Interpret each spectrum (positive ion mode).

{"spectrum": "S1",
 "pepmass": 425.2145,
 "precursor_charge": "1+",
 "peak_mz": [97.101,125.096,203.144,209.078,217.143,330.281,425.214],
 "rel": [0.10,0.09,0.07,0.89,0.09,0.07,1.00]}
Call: Likely formula C20H34O8 ([M+Na]+, ion C20H34NaO8+). Estimated probability 0.70. Retention time: 245 s.

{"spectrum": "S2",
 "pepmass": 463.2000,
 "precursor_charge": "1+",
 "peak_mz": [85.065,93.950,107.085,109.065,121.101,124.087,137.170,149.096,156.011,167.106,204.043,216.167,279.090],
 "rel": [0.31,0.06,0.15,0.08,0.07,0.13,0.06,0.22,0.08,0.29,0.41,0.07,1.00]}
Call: Likely formula C22H30N4O5S ([M+H]+, ion C22H31N4O5S+). Likely class: Benzene and substituted derivatives. Estimated probability 0.72. Retention time: 216 s.

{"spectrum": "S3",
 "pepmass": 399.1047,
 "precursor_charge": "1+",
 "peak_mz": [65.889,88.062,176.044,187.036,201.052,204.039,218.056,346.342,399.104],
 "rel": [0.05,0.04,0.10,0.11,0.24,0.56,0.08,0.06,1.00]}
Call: Fragments: 201.052 C10H10NaO3+, 187.036 C9H8NaO3+. Likely formula C19H20O8 ([M+Na]+, ion C19H20NaO8+). Estimated probability 0.89. Retention time: 220 s.
Chance of each structure for C19H20O8 [M+Na]+: 7% COc1cc(C(=O)COc2c(OC)cc(C=O)cc2OC)cc(OC)c1O (in silico); 6% COc1cc(C(=O)C(CO)Oc2c(OC)cc(C=O)cc2OC)ccc1O (in silico); 87% not listed

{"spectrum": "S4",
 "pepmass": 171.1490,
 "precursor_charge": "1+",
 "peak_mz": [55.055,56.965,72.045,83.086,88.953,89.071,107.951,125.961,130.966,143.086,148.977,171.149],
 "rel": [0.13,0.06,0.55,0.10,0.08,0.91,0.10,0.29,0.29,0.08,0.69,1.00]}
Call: Tentatively 3-Cyclohexyl-1,1-dimethylurea, CN(C)C(=O)NC1CCCCC1 (C9H18N2O, [M+H]+). Estimated probability 0.59. Retention time: 223 s.
Chance of each structure for C9H18N2O [M+H]+: 59% 3-Cyclohexyl-1,1-dimethylurea, CN(C)C(=O)NC1CCCCC1; 41% not listed

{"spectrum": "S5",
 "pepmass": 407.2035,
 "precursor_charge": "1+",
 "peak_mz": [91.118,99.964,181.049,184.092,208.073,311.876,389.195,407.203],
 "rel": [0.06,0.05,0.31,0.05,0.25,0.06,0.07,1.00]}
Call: Losses from the precursor: H2O to 389.195. Likely formula C20H32O7 ([M+Na]+, ion C20H32NaO7+). This scan alone may not settle the call. Estimated probability 0.75. Retention time: 218 s.

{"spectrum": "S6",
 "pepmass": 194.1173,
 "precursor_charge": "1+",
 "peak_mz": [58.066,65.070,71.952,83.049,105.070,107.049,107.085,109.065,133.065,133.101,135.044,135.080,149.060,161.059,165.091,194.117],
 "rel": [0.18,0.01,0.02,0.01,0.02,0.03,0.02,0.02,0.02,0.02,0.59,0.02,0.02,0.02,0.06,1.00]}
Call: Losses from the precursor: C3H9N to 135.044. Likely formula C11H16NO2 ([M]+, ion C11H16NO2+). Estimated probability 0.85. Retention time: 218 s.
Chance of each structure for C11H16NO2 [M]+: 52% (4-carboxyphenyl)methyl-trimethylazanium, C[N+](C)(C)Cc1ccc(C(=O)O)cc1; 6% (3-carboxyphenyl)methyl-trimethylazanium, C[N+](C)(C)Cc1cccc(C(=O)O)c1; 42% not listed

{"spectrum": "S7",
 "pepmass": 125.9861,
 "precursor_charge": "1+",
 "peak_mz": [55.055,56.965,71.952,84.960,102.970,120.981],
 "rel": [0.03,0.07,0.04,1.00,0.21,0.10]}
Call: Reads as calcium adduct ion (CaC3H4NO2+). Estimated probability 0.65. Retention time: 227 s.

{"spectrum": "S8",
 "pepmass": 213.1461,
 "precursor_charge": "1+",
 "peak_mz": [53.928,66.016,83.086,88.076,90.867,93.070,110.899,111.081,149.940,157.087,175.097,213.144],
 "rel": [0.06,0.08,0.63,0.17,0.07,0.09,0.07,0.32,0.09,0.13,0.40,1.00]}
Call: Formula: undetermined. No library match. Retention time: 243 s.

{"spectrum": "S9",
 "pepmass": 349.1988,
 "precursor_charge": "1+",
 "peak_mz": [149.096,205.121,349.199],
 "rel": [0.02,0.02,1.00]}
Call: Tentative composition C20H29O5+. This scan alone may not settle the call. Estimated probability 0.77. Retention time: 225 s.

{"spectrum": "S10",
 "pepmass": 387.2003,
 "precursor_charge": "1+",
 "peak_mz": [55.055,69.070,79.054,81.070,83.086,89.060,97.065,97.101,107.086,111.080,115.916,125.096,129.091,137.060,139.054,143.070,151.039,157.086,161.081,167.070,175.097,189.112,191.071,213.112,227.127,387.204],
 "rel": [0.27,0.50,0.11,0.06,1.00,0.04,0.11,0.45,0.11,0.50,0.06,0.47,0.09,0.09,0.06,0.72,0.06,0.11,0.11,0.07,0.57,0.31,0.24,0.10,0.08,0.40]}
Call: Likely formula C19H30O8 ([M+H]+, ion C19H31O8+). Estimated probability 0.78. Retention time: 245 s.

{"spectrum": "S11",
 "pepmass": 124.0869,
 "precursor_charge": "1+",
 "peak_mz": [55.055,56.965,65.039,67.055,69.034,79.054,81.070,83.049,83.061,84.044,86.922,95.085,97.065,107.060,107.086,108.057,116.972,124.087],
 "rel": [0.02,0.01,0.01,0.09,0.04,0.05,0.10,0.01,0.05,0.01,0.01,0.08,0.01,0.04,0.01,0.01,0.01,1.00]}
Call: Losses from the precursor: NH3 to 107.060. Ion formula C6H10N3+; adduct and structure open. Retention time: 239 s.

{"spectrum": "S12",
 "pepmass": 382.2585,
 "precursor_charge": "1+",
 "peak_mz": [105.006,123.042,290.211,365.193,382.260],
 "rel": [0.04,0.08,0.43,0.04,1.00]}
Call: Tentative composition C21H36NO5+. This scan alone may not settle the call. Estimated probability 0.81. Retention time: 227 s.
Chance of each structure for C21H35NO5 [M+H]+: 25% 2,3-dihydroxypropyl 4-(11-hydroxyundecylamino)benzoate, O=C(OCC(O)CO)c1ccc(NCCCCCCCCCCCO)cc1; 75% not listed

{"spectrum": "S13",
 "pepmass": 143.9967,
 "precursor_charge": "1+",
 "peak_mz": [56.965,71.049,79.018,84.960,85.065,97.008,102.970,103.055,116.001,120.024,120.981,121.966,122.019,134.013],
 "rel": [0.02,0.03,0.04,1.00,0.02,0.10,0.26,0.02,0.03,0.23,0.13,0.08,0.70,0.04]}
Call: Likely inorganic or metal-containing ion. This scan alone may not settle the call. Estimated probability 0.78. Retention time: 239 s.

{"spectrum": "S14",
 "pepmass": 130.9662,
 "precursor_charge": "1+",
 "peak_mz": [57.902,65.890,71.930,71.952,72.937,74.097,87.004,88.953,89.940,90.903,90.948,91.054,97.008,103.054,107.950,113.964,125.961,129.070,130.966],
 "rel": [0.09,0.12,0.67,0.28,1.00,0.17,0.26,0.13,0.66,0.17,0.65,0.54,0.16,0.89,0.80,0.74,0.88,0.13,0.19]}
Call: Likely inorganic or metal-containing ion. Estimated probability 0.80. Retention time: 247 s.

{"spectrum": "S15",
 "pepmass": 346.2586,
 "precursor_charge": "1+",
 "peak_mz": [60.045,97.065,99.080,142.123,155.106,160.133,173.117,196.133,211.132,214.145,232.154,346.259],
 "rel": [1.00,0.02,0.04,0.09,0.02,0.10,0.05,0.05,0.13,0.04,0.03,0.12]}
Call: Tentative composition C18H36NO5+. This scan alone may not settle the call. Estimated probability 0.81. Retention time: 224 s.

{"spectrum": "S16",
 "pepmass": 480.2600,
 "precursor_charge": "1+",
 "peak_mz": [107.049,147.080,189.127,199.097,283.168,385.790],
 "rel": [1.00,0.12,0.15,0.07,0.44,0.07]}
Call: Tentatively OCC1OC(OC(CCCCc2ccc(O)cc2)CCc2ccc(O)cc2)C(O)C(O)C1O or a related isomer (C25H34O8, [M+NH4]+). Estimated probability 0.69. Retention time: 235 s.
Chance of each structure for C25H34O8 [M+NH4]+: 69% OCC1OC(OC(CCCCc2ccc(O)cc2)CCc2ccc(O)cc2)C(O)C(O)C1O; 3% OCC1OC(Oc2ccc(CCCCC(O)CCc3ccc(O)cc3)cc2)C(O)C(O)C1O; 28% not listed

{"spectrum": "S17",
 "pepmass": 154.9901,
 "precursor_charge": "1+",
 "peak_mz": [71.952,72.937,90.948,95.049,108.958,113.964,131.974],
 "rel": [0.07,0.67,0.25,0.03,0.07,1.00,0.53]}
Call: Likely inorganic or metal-containing ion. Estimated probability 0.80. Retention time: 245 s.

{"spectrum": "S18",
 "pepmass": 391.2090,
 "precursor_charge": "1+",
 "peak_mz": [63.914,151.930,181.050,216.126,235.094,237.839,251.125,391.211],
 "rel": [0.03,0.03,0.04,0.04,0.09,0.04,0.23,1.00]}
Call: Likely formula C20H32O6 ([M+Na]+, ion C20H32NaO6+). Estimated probability 0.70. Retention time: 238 s.

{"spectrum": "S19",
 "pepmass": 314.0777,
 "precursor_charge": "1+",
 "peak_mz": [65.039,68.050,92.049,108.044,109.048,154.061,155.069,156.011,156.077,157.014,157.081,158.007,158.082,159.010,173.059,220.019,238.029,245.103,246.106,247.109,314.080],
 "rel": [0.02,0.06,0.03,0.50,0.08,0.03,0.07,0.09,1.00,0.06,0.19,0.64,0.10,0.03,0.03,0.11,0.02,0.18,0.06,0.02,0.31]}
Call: By mass alone: 158.082 C7H12NO3+, 156.077 C6H10N3O2+, 108.044 C6H6NO+, 68.050 C4H6N+. Formula: undetermined. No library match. Retention time: 219 s.

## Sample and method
Source: Homo sapiens
Instrument: Q Exactive
Preparation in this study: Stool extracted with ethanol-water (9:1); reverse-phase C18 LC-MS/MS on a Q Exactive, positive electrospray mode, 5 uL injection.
Run details: treatment: sleep restriction/sleep loss; time: visit 2; extract: ethanol-water (9:1); method: C18 reverse phase, positive mode, Q Exactive; material: stool
Project: ONR Primary - Stool
Tags: metabolomics, GNPS, Humans, Sleep
